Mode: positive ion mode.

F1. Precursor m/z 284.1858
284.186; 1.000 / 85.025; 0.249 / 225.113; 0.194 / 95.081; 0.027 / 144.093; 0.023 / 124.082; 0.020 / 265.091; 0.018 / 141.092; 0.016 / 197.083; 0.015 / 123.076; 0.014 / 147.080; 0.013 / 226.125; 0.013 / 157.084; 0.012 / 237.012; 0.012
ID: Tentative composition C15H26NO4+. Retention time: 2.7 min.

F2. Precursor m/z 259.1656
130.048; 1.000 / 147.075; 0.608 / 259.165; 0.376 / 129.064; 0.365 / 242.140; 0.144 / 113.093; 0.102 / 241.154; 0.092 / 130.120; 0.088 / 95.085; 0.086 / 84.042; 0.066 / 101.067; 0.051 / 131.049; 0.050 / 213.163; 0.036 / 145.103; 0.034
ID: Tentatively 4-methylhexanoylglutamine, CCC(C)CCC(=O)NC(CCC(N)=O)C(=O)O or a related isomer (C12H22N2O4, [M+H]+). Likely class: Carboxylic acids and derivatives. Confidence 0.52. Retention time: 2.7 min.
Peaks:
- 84.042 C4H6NO+ (loss of C8H17NO3)
- 95.085 C7H11+ (loss of C5H12N2O4)
- 129.064 C5H9N2O2+ (loss of C7H14O2)
- 130.048 C5H8NO3+ (loss of C7H15NO)
- 147.075 C5H11N2O3+ (loss of C7H12O)
- 241.154 C12H21N2O3+ (loss of H2O)
- 259.165 precursor
Candidates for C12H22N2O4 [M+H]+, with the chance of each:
- Gln-C7:0, CCCCCCC(=O)NC(CCC(N)=O)C(=O)O 30%
- 4-methylhexanoylglutamine, CCC(C)CCC(=O)NC(CCC(N)=O)C(=O)O 14%
- CC(C)CCCC(=O)NC(CCC(N)=O)C(=O)O (in silico) 4%
- something else 52%

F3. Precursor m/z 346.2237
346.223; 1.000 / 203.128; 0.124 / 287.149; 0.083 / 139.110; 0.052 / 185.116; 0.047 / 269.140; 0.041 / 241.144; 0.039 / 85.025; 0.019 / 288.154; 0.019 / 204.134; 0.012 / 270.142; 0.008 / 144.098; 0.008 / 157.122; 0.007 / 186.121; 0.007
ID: Tentatively the lipid CAR 10:1;O2 (C17H31NO6, [M+H]+). Confidence 0.62. Retention time: 2.7 min.
Peaks:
- 139.110 C9H15O+
- 157.122 C9H17O2+ (loss of C8H15NO4)
- 185.116 C10H17O3+ (loss of C7H15NO3)
- 203.128 C10H19O4+ (loss of C7H13NO2)
- 287.149 C14H23O6+ (loss of C3H9N)
- 346.223 precursor

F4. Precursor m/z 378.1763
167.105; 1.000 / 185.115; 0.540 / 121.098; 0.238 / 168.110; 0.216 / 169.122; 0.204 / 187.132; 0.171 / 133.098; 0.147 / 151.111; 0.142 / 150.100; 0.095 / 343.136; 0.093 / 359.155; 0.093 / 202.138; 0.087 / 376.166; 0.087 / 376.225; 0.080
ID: Tentative composition C16H28NO9+. Confidence 0.61. Retention time: 2.7 min.
Peaks:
- 151.111 C10H15O+
- 167.105 C10H15O2+
- 169.122 C10H17O2+
- 185.115 C10H17O3+ (loss of C6H11NO6)
- 187.132 C10H19O3+ (loss of C6H9NO6)
- 343.136 C16H23O8+ (loss of H2O + NH3)

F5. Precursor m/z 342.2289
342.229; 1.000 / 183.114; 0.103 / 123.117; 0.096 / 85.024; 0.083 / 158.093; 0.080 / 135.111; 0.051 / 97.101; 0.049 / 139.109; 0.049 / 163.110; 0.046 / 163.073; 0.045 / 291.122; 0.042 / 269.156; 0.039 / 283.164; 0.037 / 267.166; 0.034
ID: Fragments with one fitting formula: 123.117 C9H15+, 97.101 C7H13+. Retention time: 2.7 min.

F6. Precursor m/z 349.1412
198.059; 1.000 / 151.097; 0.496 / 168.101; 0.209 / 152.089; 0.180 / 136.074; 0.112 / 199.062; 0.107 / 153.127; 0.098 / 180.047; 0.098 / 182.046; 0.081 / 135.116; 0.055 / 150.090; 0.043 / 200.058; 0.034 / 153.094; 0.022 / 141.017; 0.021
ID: Tentative composition C20H22NaO4+. Another ion of the same compound would help confirm this. Much of the strong signal is not assigned to this ion. Retention time: 2.7 min.

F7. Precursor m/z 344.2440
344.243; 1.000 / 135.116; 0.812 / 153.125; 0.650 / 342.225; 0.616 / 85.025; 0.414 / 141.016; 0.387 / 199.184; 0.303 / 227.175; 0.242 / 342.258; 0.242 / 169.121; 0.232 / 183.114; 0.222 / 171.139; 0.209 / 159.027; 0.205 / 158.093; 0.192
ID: Tentative composition C18H34NO5+. Another ion of the same compound would help confirm this. Retention time: 2.7 min.

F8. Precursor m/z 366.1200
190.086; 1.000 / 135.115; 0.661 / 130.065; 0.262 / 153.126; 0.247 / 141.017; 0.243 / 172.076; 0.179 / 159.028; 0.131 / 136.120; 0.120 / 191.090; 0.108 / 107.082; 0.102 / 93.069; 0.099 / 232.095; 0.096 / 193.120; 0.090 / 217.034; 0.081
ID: C17H20NO8+; most likely C17H19NO8 as [M+H]+. No structure assigned. This scan alone may not settle the call. Confidence 0.79. Retention time: 2.8 min.
Peaks:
- 93.069 C7H9+
- 130.065 C9H8N+
- 135.115 C10H15+
- 141.017 C6H5O4+
- 159.028 C6H7O5+
- 172.076 C11H10NO+ (loss of C6H10O7)
- 190.086 C11H12NO2+ (loss of C6H8O6)
- 193.120 C12H17O2+ (loss of C5H3NO6)
- 217.034 C8H9O7+ (loss of C9H11NO)
- 232.095 C13H14NO3+ (loss of C4H6O5)

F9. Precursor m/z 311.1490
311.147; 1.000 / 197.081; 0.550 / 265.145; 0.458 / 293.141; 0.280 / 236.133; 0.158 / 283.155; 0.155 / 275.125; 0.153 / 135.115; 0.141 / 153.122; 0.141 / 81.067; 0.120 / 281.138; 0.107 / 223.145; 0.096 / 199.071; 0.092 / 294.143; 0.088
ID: The ion is C16H23O6+. This scan alone may not settle the call. Retention time: 2.8 min.

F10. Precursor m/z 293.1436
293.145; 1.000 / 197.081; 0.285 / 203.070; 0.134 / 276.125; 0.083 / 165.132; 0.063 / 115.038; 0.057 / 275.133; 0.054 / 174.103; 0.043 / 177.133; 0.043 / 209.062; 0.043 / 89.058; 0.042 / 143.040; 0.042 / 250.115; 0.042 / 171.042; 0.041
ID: Tentative composition C13H22N2NaO4+. This scan alone may not settle the call. Confidence 0.67. Retention time: 2.8 min.
Peaks:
- 89.058 C4H9O2+
- 115.038 C5H7O3+ (loss of C8H15N2NaO)
- 143.040 C3H8N2NaO3+ (loss of C10H14O)
- 177.133 C9H18N2Na+ (loss of C4H4O4)
- 197.081 C10H13O4+ (loss of C3H9N2Na)
- 275.133 C13H20N2NaO3+ (loss of H2O)
- 293.145 precursor

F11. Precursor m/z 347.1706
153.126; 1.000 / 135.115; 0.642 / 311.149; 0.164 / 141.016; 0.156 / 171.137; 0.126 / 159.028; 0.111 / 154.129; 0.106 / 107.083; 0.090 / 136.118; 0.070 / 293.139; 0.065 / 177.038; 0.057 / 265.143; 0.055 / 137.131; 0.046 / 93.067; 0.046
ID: C16H27O8+; most likely C16H26O8 as [M+H]+. No structure assigned. Confidence 0.72. Retention time: 2.8 min.
Peaks:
- 107.083 C8H11+
- 135.115 C10H15+
- 137.131 C10H17+
- 141.016 C6H5O4+
- 153.126 C10H17O+ (loss of C6H10O7)
- 159.028 C6H7O5+ (loss of C10H20O3)
- 171.137 C10H19O2+ (loss of C6H8O6)
- 177.038 C6H9O6+ (loss of C10H18O2)
- 265.143 C15H21O4+ (loss of CH6O4)
- 293.139 C16H21O5+ (loss of 3 H2O)
- 311.149 C16H23O6+ (loss of 2 H2O)

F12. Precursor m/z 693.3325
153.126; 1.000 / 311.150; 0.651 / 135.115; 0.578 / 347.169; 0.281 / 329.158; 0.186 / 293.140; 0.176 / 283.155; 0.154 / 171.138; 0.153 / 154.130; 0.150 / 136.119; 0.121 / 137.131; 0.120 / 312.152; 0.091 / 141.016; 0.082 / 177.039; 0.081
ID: Tentative composition C32H53O16+. Confidence 0.80. Retention time: 2.8 min.
Peaks:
- 135.115 C10H15+
- 137.131 C10H17+
- 141.016 C6H5O4+
- 153.126 C10H17O+
- 171.138 C10H19O2+
- 177.039 C6H9O6+
- 329.158 C16H25O7+
- 347.169 C16H27O8+

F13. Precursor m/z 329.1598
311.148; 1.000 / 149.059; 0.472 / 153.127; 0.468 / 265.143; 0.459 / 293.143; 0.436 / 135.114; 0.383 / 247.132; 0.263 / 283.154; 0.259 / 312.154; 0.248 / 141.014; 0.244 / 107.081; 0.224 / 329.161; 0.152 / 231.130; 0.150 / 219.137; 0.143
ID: Tentative composition C16H25O7+. Confidence 0.82. Retention time: 2.8 min.
Peaks:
- 135.114 C10H15+ (loss of C6H10O7)
- 149.059 C9H9O2+ (loss of C7H16O5)
- 153.127 C10H17O+ (loss of C6H8O6)
- 219.137 C14H19O2+ (loss of C2H6O5)
- 247.132 C15H19O3+ (loss of CH6O4)
- 265.143 C15H21O4+ (loss of CH2O2 + H2O)
- 283.154 C15H23O5+ (loss of CH2O2)
- 311.148 C16H23O6+ (loss of H2O)
- 329.161 precursor

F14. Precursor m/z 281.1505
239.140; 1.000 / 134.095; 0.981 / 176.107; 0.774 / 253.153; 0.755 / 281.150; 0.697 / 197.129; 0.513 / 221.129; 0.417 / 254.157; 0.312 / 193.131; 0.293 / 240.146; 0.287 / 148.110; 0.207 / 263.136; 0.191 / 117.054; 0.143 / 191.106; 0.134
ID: The ion is C14H21N2O4+. Likely class: Carboxylic acids and derivatives. This scan alone may not settle the call. Confidence 0.93. Retention time: 2.8 min.
Peaks:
- 117.054 C5H9O3+ (loss of C9H12N2O)
- 134.095 C9H12N+ (loss of C5H9NO4)
- 148.110 C10H14N+ (loss of C4H7NO4)
- 176.107 C11H14NO+ (loss of C3H7NO3)
- 191.106 C12H15O2+ (loss of C2H6N2O2)
- 193.131 C11H17N2O+ (loss of C3H4O3)
- 197.129 C10H17N2O2+ (loss of C4H4O2)
- 239.140 C12H19N2O3+ (loss of C2H2O)
- 253.153 C13H21N2O3+ (loss of CO)
- 263.136 C14H19N2O3+ (loss of H2O)
- 281.150 precursor
Candidates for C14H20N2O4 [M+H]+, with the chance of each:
- CC(=O)NC(CCCCn1c(C)ccc1C=O)C(=O)O (in silico) 11%
- CC(=O)NC1C=CC(CCC(NC(C)=O)C(=O)O)C=C1 7%
- CC(=O)NC(CCCCn1cccc1C(C)=O)C(=O)O (in silico) 3%
- something else 79%

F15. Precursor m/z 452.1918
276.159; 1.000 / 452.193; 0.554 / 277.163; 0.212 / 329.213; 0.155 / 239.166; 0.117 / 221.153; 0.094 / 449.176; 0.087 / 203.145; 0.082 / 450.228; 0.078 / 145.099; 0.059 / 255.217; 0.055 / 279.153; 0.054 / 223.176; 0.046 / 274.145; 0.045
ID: C22H30NO9+; most likely C22H29NO9 as [M+H]+. No structure assigned. This scan alone may not settle the call. Confidence 0.70. Retention time: 2.8 min.
Peaks:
- 145.099 C11H13+
- 221.153 C14H21O2+
- 276.159 C16H22NO3+ (loss of C6H8O6)
- 452.193 precursor

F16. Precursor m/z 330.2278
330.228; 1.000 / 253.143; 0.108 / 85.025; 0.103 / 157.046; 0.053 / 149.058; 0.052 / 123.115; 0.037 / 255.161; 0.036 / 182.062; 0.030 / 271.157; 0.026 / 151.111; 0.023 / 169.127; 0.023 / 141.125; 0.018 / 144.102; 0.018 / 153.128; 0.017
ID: Tentative composition C17H32NO5+. Retention time: 2.9 min.

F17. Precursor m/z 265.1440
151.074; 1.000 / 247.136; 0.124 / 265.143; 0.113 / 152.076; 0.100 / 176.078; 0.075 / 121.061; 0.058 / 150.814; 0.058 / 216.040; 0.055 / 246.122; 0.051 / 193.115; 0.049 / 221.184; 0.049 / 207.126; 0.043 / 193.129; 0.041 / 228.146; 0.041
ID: Tentative composition C15H21O4+. Possibly formed in the source. Confidence 0.83. Retention time: 2.9 min.
Peaks:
- 151.074 C9H11O2+ (loss of C6H10O2)
- 265.143 precursor

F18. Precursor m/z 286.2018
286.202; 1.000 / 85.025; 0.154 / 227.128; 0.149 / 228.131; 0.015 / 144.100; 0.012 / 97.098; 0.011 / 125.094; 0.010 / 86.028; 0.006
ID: The ion is C15H28NO4+. Retention time: 2.9 min.

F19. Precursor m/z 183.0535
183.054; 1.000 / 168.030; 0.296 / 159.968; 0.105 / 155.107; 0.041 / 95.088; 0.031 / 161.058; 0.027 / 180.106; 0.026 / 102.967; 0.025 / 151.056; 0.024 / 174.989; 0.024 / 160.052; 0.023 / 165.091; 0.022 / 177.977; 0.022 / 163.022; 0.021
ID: Reads as inorganic or metal-containing ion. This scan alone may not settle the call. Confidence 0.77. Retention time: 2.9 min.

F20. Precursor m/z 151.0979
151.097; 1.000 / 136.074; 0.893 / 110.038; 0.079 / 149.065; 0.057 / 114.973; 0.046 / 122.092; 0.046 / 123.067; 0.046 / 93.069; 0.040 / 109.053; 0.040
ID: Tentative composition C6H15O4+. This scan alone may not settle the call. Retention time: 2.9 min.

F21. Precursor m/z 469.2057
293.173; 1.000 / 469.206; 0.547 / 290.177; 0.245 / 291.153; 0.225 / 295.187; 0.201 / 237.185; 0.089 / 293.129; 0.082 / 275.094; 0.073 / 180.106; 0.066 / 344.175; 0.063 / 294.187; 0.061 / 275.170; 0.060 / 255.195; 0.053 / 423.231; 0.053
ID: Tentative composition C21H34NaO10+. This scan alone may not settle the call. Confidence 0.72. Retention time: 2.9 min.
Peaks:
- 237.185 C15H25O2+
- 255.195 C15H27O3+
- 275.094 C8H19O10+ (loss of C13H15Na)
- 291.153 C15H24NaO4+ (loss of C6H10O6)
- 293.173 C17H25O4+ (loss of C4H9NaO6)

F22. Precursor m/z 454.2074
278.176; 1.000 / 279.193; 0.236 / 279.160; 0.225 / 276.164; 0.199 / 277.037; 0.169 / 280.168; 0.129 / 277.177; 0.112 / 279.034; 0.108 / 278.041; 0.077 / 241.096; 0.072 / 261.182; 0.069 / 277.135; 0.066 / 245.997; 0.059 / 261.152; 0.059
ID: The ion is C22H32NO9+. This scan alone may not settle the call. Retention time: 2.9 min.

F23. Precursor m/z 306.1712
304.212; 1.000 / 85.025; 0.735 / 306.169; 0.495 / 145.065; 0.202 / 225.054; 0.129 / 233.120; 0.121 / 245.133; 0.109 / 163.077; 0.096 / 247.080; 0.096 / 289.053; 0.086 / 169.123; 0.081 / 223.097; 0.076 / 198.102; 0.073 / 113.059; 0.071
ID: The ion is C17H24NO4+. This scan alone may not settle the call. Much of the strong signal is not assigned to this ion. Retention time: 2.9 min.

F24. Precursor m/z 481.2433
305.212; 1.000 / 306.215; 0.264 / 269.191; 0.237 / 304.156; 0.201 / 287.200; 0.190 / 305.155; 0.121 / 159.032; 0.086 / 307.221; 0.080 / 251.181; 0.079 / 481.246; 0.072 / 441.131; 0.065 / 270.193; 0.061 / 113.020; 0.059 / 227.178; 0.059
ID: Precursor loses C6H8O6 to 305.212. Retention time: 2.9 min.

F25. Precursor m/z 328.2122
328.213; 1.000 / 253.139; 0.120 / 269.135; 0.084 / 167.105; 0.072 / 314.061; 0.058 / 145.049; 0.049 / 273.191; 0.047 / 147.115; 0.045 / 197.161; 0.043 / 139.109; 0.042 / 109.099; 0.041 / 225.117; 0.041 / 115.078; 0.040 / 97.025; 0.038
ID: Tentative composition C17H30NO5+. This scan alone may not settle the call. Retention time: 2.9 min.

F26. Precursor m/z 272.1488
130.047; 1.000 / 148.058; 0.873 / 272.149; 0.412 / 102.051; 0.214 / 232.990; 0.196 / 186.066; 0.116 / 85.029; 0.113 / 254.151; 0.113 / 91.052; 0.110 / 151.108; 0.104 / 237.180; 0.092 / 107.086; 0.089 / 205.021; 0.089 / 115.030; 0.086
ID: Tentative composition C13H22NO5+. Retention time: 3.0 min.

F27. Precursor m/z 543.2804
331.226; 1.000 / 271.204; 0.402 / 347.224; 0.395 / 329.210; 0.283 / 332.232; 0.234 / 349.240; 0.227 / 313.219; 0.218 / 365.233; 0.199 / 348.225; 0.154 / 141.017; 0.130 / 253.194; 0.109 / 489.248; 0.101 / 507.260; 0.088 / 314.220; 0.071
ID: C27H43O11+; most likely C27H42O11 as [M+H]+. No structure assigned. Likely class: Steroids and steroid derivatives. Confidence 0.87. Retention time: 3.0 min.
Peaks:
- 141.017 C6H5O4+
- 253.194 C19H25+
- 271.204 C19H27O+
- 329.210 C21H29O3+
- 331.226 C21H31O3+
- 365.233 C21H33O5+ (loss of C6H10O6)
- 489.248 C27H37O8+ (loss of 3 H2O)
- 507.260 C27H39O9+ (loss of 2 H2O)
Candidates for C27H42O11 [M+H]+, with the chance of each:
- CC12CCC(OC3OC(C(=O)O)C(O)C(O)C3O)CC1CCC1C2C(=O)CC2(C)C1CCC2(O)C(O)CO 15%
- Cortolone-3-glucuronide, CC12CC(OC3OC(C(=O)O)C(O)C(O)C3O)CCC1CCC1C2C(=O)CC2(C)C1CCC2(O)C(O)CO 10%
- CC12CCC(O)CC1CCC1C2C(O)CC2(C)C1CCC2(O)C(=O)COC1OC(C(=O)O)C(O)C(O)C1O 4%
- something else 71%

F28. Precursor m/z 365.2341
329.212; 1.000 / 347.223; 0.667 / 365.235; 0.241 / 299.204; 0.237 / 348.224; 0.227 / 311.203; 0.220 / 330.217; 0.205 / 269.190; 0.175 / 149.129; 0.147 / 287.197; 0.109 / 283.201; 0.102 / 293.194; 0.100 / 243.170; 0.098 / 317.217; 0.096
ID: C21H33O5+; most likely C21H32O5 as [M+H]+. No structure assigned. Confidence 0.72. Retention time: 3.0 min.
Peaks:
- 269.190 C19H25O+ (loss of C2H8O4)
- 283.201 C20H27O+ (loss of CH6O4)
- 287.197 C19H27O2+ (loss of C2H6O3)
- 329.212 C21H29O3+ (loss of 2 H2O)
Candidates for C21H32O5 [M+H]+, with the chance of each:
- Tetrahydrocortisone, CC12CCC(O)CC1CCC1C2C(=O)CC2(C)C1CCC2(O)C(=O)CO 26%
- 18-Hydroxy-11-dehydrotetrahydrocorticosterone, CC12CCC(O)CC1CCC1C2C(=O)CC2(CO)C(C(=O)CO)CCC12 8%
- 5beta-dihydrocortisol, CC12CCC(=O)CC1CCC1C2C(O)CC2(C)C1CCC2(O)C(=O)CO 5%
- something else 61%

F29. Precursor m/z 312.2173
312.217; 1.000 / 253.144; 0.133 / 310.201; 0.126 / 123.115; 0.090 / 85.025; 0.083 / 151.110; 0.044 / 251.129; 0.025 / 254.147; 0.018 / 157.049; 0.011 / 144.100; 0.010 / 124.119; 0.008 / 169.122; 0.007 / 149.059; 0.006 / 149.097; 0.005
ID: Tentative composition C17H30NO4+. Retention time: 3.0 min.

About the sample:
Species: Homo sapiens
Instrument: maXis
Clinical group: healthy
Material: urine
Title: DrugMetabolism
